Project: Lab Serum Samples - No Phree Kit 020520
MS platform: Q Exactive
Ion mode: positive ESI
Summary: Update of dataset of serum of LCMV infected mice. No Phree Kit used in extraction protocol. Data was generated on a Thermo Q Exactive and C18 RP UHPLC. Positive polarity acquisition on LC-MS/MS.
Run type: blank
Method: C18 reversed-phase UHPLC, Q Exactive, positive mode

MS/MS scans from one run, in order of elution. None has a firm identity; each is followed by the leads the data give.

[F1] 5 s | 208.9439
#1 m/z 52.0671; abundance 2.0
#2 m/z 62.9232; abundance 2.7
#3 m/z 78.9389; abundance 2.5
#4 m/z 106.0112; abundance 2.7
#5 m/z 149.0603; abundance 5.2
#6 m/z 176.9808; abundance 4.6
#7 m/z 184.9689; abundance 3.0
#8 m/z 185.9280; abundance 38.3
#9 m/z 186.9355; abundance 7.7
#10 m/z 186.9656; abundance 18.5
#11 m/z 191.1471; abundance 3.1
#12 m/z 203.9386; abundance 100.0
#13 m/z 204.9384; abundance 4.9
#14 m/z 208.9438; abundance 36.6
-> Reads as inorganic or metal-containing ion.

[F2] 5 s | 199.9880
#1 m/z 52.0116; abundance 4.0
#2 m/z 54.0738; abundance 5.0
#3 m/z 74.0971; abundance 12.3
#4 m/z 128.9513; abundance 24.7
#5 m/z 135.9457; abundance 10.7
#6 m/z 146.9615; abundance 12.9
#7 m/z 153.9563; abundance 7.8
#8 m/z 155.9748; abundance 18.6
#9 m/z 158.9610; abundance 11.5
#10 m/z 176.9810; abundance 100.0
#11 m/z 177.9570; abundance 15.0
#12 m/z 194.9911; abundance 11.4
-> Reads as inorganic or metal-containing ion.

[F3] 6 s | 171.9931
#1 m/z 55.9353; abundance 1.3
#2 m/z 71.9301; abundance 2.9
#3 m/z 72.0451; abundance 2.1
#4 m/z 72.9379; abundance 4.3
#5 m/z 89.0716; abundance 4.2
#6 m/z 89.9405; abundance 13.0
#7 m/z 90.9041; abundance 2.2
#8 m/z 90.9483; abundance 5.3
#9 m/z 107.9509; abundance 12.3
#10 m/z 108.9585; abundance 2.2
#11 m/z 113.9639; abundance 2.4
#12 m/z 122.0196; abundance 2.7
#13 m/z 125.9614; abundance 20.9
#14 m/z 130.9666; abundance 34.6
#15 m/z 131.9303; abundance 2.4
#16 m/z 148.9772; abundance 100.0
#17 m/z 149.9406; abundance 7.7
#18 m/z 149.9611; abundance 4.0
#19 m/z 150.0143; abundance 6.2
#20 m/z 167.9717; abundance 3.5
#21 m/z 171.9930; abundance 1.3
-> Reads as inorganic or metal-containing ion.
